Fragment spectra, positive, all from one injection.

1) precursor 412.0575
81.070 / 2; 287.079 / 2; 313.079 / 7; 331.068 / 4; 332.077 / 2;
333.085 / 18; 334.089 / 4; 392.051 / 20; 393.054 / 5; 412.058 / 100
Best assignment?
[M+H]+ of C17H12F3N3O4S; a weak lead is Carboxylic acid celecoxib, NS(=O)(=O)c1ccc(-n2nc(C(F)(F)F)cc2-c2ccc(C(=O)O)cc2)cc1 or something close to it. RT = 259 s.
Assigned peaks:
  81.070 C6H9+
  287.079 C16H10F3N2+
  313.079 C17H11F2N2O2+ loss of H2FNO2S
  331.068 C17H10F3N2O2+ loss of H3NO2S
  332.077 C17H11F3N2O2+•
  333.085 C17H12F3N2O2+ loss of HNO2S
  392.051 C17H12F2N3O4S+ loss of HF
  412.058 precursor
Ranked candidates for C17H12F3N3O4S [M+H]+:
  Carboxylic acid celecoxib, NS(=O)(=O)c1ccc(-n2nc(C(F)(F)F)cc2-c2ccc(C(=O)O)cc2)cc1 (0.42)
  something else (0.58)

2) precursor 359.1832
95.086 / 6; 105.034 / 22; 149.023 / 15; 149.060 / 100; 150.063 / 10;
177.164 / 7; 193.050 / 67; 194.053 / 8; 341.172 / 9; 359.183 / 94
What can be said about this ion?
Tentative composition C19H28NaO5+. RT = 260 s.
Assigned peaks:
  95.086 C7H11+
  105.034 C7H5O+
  149.023 C8H5O3+
  149.060 C9H9O2+
  177.164 C13H21+
  193.050 C10H9O4+
  341.172 C19H26NaO4+ loss of H2O
  359.183 precursor

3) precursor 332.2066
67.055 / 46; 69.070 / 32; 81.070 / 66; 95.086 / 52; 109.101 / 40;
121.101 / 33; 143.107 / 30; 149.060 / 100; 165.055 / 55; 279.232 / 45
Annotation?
Tentative composition C16H30NO6+. A better scan would help confirm this. RT = 260 s.
Assigned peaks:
  67.055 C5H7+
  69.070 C5H9+
  81.070 C6H9+
  95.086 C7H11+
  109.101 C8H13+
  121.101 C9H13+
  143.107 C8H15O2+
  149.060 C9H9O2+
  165.055 C9H9O3+

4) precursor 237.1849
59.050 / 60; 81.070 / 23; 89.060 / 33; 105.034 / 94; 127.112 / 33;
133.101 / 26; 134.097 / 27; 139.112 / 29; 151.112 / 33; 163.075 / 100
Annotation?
C15H25O2+; most likely C15H24O2 as [M+H]+. No structure assigned. RT = 260 s.
Assigned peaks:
  59.050 C3H7O+
  81.070 C6H9+
  105.034 C7H5O+
  127.112 C8H15O+
  133.101 C10H13+
  139.112 C9H15O+ loss of C6H10O
  151.112 C10H15O+ loss of C5H10O

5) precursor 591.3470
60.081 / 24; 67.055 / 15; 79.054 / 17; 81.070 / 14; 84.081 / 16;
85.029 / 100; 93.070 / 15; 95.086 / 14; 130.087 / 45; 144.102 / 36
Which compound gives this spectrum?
By mass alone: 144.102 C7H14NO2+, 130.087 C6H12NO2+, 95.086 C7H11+, 93.070 C7H9+, 85.029 C4H5O2+, 84.081 C5H10N+, 81.070 C6H9+, 79.054 C6H7+, 67.055 C5H7+, 60.081 C3H10N+. Often a marker: 85.029 (the acylcarnitine marker), 84.081 (lysine or pipecolate immonium); isomers are possible. Ranked ion formulas (unconfirmed): C32H51N2O6S+ 0.10. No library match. RT = 260 s

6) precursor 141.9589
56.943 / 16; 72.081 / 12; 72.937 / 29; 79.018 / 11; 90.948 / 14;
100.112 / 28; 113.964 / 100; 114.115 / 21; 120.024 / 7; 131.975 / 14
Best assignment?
Reads as inorganic or metal-containing ion. RT = 261 s

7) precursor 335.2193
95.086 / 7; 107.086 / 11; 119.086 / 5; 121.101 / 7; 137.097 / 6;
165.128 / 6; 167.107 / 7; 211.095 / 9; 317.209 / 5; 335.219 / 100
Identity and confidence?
Tentative composition C18H32NaO4+. RT = 262 s.
Assigned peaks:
  95.086 C7H11+
  107.086 C8H11+
  119.086 C9H11+
  121.101 C9H13+
  137.097 C9H13O+
  165.128 C11H17O+
  167.107 C10H15O2+
  211.095 C9H16NaO4+
  317.209 C18H30NaO3+ loss of H2O
  335.219 precursor

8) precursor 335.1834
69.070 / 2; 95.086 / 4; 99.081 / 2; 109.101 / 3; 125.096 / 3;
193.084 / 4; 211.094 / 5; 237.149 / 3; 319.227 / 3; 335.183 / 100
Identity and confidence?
C17H28NaO5+; most likely C17H28O5 as [M+Na]+. No structure assigned. This ion alone may not settle the call. RT = 263 s.
Assigned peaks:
  69.070 C5H9+
  95.086 C7H11+
  99.081 C6H11O+
  109.101 C8H13+
  125.096 C8H13O+
  193.084 C9H14NaO3+
  211.094 C9H16NaO4+
  237.149 C14H21O3+ loss of C3H7NaO2
  335.183 precursor

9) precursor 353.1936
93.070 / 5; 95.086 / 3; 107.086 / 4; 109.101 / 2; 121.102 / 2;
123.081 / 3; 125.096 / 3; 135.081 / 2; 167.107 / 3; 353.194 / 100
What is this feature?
Tentative composition C17H30NaO6+. This ion alone may not settle the call. RT = 264 s.
Assigned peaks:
  93.070 C7H9+
  95.086 C7H11+
  107.086 C8H11+
  109.101 C8H13+
  121.102 C9H13+
  123.081 C8H11O+
  125.096 C8H13O+
  135.081 C9H11O+
  167.107 C10H15O2+
  353.194 precursor

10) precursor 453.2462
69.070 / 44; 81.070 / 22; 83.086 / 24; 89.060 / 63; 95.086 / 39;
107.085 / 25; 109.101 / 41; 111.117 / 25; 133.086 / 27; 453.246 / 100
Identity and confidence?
Tentative composition C22H38NaO8+. RT = 264 s.
Assigned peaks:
  69.070 C5H9+
  81.070 C6H9+
  83.086 C6H11+
  89.060 C4H9O2+
  95.086 C7H11+
  107.085 C8H11+
  109.101 C8H13+
  111.117 C8H15+
  133.086 C6H13O3+
  453.246 precursor

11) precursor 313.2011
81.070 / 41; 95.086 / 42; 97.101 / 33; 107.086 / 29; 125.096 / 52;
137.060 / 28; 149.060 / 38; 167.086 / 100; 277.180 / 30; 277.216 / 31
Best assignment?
Tentative composition C17H29O5+. RT = 264 s.
Assigned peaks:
  81.070 C6H9+
  95.086 C7H11+
  97.101 C7H13+
  107.086 C8H11+
  125.096 C8H13O+
  137.060 C8H9O2+
  149.060 C9H9O2+
  167.086 C13H11+
  277.180 C17H25O3+ loss of 2 H2O

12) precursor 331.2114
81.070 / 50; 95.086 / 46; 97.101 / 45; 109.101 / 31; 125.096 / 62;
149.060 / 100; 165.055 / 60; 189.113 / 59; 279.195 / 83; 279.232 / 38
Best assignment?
C17H31O6+; most likely C17H30O6 as [M+H]+. No structure assigned. RT = 265 s.
Assigned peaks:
  81.070 C6H9+
  95.086 C7H11+
  97.101 C7H13+
  109.101 C8H13+
  125.096 C8H13O+
  149.060 C9H9O2+
  165.055 C9H9O3+
  189.113 C9H17O4+

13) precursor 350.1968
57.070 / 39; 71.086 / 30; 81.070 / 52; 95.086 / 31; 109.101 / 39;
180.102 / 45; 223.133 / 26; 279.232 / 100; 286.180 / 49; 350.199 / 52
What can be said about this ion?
Losses from the precursor: CH2O2 + H2O to 286.180. By mass alone: 109.101 C8H13+, 95.086 C7H11+, 81.070 C6H9+, 71.086 C5H11+, 57.070 C4H9+. No formula scored well. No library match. RT = 266 s

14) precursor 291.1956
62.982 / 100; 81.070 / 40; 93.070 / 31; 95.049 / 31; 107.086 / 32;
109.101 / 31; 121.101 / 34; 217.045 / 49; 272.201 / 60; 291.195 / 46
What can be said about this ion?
C18H27O3+; most likely C18H26O3 as [M+H]+. No structure assigned. RT = 268 s.
Assigned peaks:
  81.070 C6H9+
  93.070 C7H9+
  95.049 C6H7O+
  107.086 C8H11+
  109.101 C8H13+
  121.101 C9H13+
  291.195 precursor

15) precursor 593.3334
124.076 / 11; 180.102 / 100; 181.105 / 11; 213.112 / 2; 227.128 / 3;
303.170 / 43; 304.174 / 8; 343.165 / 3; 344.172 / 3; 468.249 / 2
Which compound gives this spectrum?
Tentatively Urobilinogen, CCC1=C(C)C(Cc2[nH]c(Cc3[nH]c(CC4NC(=O)C(C)=C4CC)c(C)c3CCC(=O)O)c(CCC(=O)O)c2C)NC1=O (C33H44N4O6, [M+H]+). Class: Tetrapyrroles and derivatives. RT = 269 s.
Assigned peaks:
  124.076 C7H10NO+
  180.102 C10H14NO2+
  303.170 C17H23N2O3+
Ranked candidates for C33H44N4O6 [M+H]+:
  Urobilinogen, CCC1=C(C)C(Cc2[nH]c(Cc3[nH]c(CC4NC(=O)C(C)=C4CC)c(C)c3CCC(=O)O)c(CCC(=O)O)c2C)NC1=O (0.64)
  CCC1=C(C)C(Cc2[nH]c(Cc3[nH]c(CC4NC(=O)C(CC)=C4C)c(C)c3CCC(=O)O)c(CCC(=O)O)c2C)NC1=O (0.06)
  something else (0.30)

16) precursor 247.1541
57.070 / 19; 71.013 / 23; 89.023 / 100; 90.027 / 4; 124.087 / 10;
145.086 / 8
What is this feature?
Tentatively dibutyl (s)-malate, CCCCOC(=O)CC(O)C(=O)OCCCC (C12H22O5, [M+H]+). Class: Hydroxy acids and derivatives. RT = 270 s.
Assigned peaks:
  57.070 C4H9+
  71.013 C3H3O2+
  89.023 C3H5O3+
  145.086 C7H13O3+
Ranked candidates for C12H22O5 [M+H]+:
  dibutyl (s)-malate, CCCCOC(=O)CC(O)C(=O)OCCCC (0.67)
  something else (0.33)

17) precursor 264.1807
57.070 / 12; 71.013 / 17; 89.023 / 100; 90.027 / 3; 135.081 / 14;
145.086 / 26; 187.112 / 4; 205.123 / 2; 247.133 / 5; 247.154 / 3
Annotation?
[M+NH4]+ of C12H22O5, probably dibutyl (s)-malate, CCCCOC(=O)CC(O)C(=O)OCCCC. RT = 270 s.
Assigned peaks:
  57.070 C4H9+ from *CCCC
  71.013 C3H3O2+
  89.023 C3H5O3+
  135.081 C9H11O+
  145.086 C7H13O3+
Ranked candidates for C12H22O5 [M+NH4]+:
  dibutyl (s)-malate, CCCCOC(=O)CC(O)C(=O)OCCCC (0.72)
  something else (0.28)

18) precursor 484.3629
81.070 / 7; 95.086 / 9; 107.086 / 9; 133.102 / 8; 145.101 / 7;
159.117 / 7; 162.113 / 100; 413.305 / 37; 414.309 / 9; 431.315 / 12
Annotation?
Tentative composition C27H50NO6+. Class: Steroids and steroid derivatives. RT = 270 s.
Assigned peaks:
  81.070 C6H9+
  95.086 C7H11+
  107.086 C8H11+
  133.102 C10H13+
  145.101 C11H13+
  159.117 C12H15+
  162.113 C7H16NO3+
  413.305 C27H41O3+ loss of H9NO3
  431.315 C27H43O4+ loss of 2 H2O + NH3

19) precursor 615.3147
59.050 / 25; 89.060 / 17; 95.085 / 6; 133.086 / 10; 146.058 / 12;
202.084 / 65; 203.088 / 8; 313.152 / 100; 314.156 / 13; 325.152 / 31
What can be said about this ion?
C33H44N4NaO6+; most likely C33H44N4O6 as [M+Na]+. No structure assigned. Class: Tetrapyrroles and derivatives. RT = 271 s.
Assigned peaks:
  59.050 C3H7O+
  95.085 C7H11+
  146.058 C7H9NNaO+
  202.084 C10H13NNaO2+
  313.152 C16H22N2NaO3+
Ranked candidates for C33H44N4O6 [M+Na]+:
  Urobilinogen, CCC1=C(C)C(Cc2[nH]c(Cc3[nH]c(CC4NC(=O)C(C)=C4CC)c(C)c3CCC(=O)O)c(CCC(=O)O)c2C)NC1=O (0.56)
  CCC1=C(C)C(Cc2[nH]c(Cc3[nH]c(CC4NC(=O)C(CC)=C4C)c(C)c3CCC(=O)O)c(CCC(=O)O)c2C)NC1=O (0.16)
  something else (0.28)

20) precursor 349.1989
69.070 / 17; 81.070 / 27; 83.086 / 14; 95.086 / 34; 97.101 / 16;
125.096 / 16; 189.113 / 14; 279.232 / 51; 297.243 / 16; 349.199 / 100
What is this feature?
Tentative composition C18H30NaO5+. RT = 271 s.
Assigned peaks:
  69.070 C5H9+
  81.070 C6H9+
  83.086 C6H11+
  95.086 C7H11+
  97.101 C7H13+
  125.096 C8H13O+
  189.113 C9H17O4+
  349.199 precursor

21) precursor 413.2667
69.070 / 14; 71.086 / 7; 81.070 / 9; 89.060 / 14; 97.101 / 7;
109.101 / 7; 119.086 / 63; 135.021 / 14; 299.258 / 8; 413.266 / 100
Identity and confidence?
C24H38NaO4+; most likely C24H38O4 as [M+Na]+. No structure assigned. A better scan would help confirm this. RT = 272 s.
Assigned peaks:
  69.070 C5H9+
  71.086 C5H11+
  81.070 C6H9+
  97.101 C7H13+
  109.101 C8H13+
  119.086 C9H11+
  299.258 C18H35O3+
  413.266 precursor
Ranked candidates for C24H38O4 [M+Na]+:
  antroquinonol, COC1=C(OC)C(O)C(CC=C(C)CCC=C(C)CCC=C(C)C)C(C)C1=O (0.06)
  CCCC=CC=CC=CCCCCCCCC1(C)CC2(C)OC(=O)CC2OO1 (0.04)
  something else (0.90)

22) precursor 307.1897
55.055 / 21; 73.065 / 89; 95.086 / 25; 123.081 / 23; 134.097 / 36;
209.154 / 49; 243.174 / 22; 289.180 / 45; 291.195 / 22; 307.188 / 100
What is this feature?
Losses from the precursor: H2O to 289.180, CH2O2 + H2O to 243.174. Ranked ion formulas (unconfirmed): C18H27O4+ 0.76. Under C18H27O4+: fragment formulas: 289.180 C18H25O3+, 243.174 C17H23O+, 209.154 C13H21O2+, 123.081 C8H11O+, 95.086 C7H11+, 73.065 C4H9O+, 55.055 C4H7+. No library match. RT = 273 s

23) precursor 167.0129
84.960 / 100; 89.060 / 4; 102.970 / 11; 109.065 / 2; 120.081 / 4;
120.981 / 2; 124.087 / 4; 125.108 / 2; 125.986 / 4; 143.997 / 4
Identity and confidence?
Reads as inorganic or metal-containing ion. RT = 274 s

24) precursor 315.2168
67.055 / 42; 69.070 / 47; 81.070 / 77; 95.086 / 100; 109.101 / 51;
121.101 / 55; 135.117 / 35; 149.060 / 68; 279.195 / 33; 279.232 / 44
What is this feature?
C17H31O5+; most likely C17H30O5 as [M+H]+. No structure assigned. RT = 275 s.
Assigned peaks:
  67.055 C5H7+
  69.070 C5H9+
  81.070 C6H9+
  95.086 C7H11+
  109.101 C8H13+
  121.101 C9H13+
  135.117 C10H15+
  149.060 C9H9O2+
  279.195 C17H27O3+ loss of 2 H2O

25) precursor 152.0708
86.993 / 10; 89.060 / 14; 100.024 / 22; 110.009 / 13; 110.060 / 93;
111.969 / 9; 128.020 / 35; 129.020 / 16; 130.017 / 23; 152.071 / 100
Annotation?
Likely Acetaminophen, CC(=O)Nc1ccc(O)cc1 or a close isomer (C8H9NO2, [M+H]+). RT = 275 s

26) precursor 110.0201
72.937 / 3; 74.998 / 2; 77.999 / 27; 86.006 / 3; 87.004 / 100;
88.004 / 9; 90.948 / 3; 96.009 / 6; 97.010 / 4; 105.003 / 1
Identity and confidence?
Likely magnesium adduct ion: MgC2H4N3O+. A better scan would help confirm this. RT = 277 s

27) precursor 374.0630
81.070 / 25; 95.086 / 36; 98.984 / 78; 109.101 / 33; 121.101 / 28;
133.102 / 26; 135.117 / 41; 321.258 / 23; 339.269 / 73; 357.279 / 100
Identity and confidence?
Reads as inorganic or metal-containing ion. A better scan would help confirm this. RT = 278 s

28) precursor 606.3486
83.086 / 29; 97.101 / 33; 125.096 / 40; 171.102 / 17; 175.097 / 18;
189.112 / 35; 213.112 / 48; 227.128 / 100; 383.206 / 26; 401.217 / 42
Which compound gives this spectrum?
Tentative composition C29H52NO12+. RT = 279 s.
Assigned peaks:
  83.086 C6H11+
  97.101 C7H13+
  125.096 C8H13O+
  171.102 C9H15O3+
  175.097 C8H15O4+
  189.112 C9H17O4+
  213.112 C11H17O4+
  227.128 C12H19O4+
  383.206 C20H31O7+
  401.217 C20H33O8+

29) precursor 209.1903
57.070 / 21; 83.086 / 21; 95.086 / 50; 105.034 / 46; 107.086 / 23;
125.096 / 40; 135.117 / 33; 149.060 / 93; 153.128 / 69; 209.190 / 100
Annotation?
Composition C14H25O+; not identified further. RT = 279 s.
Assigned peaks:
  57.070 C4H9+
  83.086 C6H11+
  95.086 C7H11+
  107.086 C8H11+
  125.096 C8H13O+ loss of C6H12
  135.117 C10H15+ loss of C4H10O
  153.128 C10H17O+ loss of C4H8
  209.190 precursor
Ranked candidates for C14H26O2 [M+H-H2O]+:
  2,4,7,9-Tetramethyl-5-decyne-4,7-diol, CC(C)CC(C)(O)C#CC(C)(O)CC(C)C (0.30)
  something else (0.70)

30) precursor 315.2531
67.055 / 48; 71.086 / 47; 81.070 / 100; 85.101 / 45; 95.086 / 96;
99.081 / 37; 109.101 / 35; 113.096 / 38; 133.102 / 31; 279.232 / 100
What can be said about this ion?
C18H35O4+; most likely C18H34O4 as [M+H]+. No structure assigned. Class: Fatty Acyls. RT = 288 s.
Assigned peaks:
  67.055 C5H7+
  71.086 C5H11+
  81.070 C6H9+
  85.101 C6H13+
  95.086 C7H11+
  99.081 C6H11O+
  109.101 C8H13+
  113.096 C7H13O+
  133.102 C10H13+
  279.232 C18H31O2+ loss of 2 H2O

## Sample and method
Organism: Homo sapiens
Acquired on: Q Exactive
Study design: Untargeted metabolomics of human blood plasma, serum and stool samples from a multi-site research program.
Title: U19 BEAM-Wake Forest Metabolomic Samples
Tags: Serum, Plasma, Fecal
Repository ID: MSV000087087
